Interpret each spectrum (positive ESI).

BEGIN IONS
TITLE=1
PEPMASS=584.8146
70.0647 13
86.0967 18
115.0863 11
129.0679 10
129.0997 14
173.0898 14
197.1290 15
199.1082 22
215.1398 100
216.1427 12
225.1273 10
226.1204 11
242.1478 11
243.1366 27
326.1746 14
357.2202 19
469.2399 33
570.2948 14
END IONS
Small ions: 115.0863 C5H11N2O+, 86.0967 C5H12N+, 70.0647 C4H8N+. Formula: undetermined. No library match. Observed at 173 s.

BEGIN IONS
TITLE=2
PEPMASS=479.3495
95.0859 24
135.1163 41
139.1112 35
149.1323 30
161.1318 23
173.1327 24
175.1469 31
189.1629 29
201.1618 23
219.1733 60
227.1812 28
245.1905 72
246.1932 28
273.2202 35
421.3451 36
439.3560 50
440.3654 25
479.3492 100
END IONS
Small ions: 173.1327 C13H17+, 161.1318 C12H17+, 149.1323 C11H17+, 135.1163 C10H15+, 95.0859 C7H11+. Formula: undetermined. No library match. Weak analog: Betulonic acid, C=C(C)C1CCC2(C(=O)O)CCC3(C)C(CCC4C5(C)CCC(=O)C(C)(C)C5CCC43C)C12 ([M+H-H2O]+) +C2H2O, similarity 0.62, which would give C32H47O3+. Observed at 448 s.

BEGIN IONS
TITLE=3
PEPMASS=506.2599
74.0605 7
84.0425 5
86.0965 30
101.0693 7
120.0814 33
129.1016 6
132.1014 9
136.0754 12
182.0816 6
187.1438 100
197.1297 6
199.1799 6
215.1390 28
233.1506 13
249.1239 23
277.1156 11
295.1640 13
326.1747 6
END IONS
Small ions: 136.0754 C8H10NO+, 86.0965 C5H12N+, 74.0605 C3H8NO+. Formula: undetermined. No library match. Observed at 187 s.

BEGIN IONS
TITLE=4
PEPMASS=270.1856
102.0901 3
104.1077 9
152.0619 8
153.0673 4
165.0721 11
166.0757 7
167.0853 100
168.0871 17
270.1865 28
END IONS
Ranked ion formulas (unconfirmed): C18H24NO+ (43% of fragment height). The first would be C18H23NO as [M+H]+. Assuming C18H24NO+: fragment formulas: 167.0853 C13H11+, 104.1077 C5H14NO+. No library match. Observed at 247 s.

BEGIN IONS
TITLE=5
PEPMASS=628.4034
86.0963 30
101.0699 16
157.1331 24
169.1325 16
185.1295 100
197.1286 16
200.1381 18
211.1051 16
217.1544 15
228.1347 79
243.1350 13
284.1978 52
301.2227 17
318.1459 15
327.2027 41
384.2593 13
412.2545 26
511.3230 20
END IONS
C29H54N7O8+; most likely C29H53N7O8 as [M+H]+. No structure assigned. Class: Carboxylic acids and derivatives. Confidence 0.96. Observed at 203 s.
Annotated peaks: 86.0963: C5H12N+ | 101.0699: C4H9N2O+ | 157.1331: C8H17N2O+ | 169.1325: C9H17N2O+ | 197.1286: C10H17N2O2+ | 200.1381: C9H18N3O2+ | 217.1544: C10H21N2O3+ | 228.1347: C10H18N3O3+ | 243.1350: C12H15N6+ | 301.2227: C14H29N4O3+ | 318.1459: C17H16N7+ | 327.2027: C15H27N4O4+ | 412.2545: C19H34N5O5+ | 511.3230: C24H43N6O6+ (C5H11NO2 lost)

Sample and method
Organism: Acinonyx jubatus
Acquired on: maXis
Run details: material: feces; treatment: Special Beef diet; health: healthy
Title: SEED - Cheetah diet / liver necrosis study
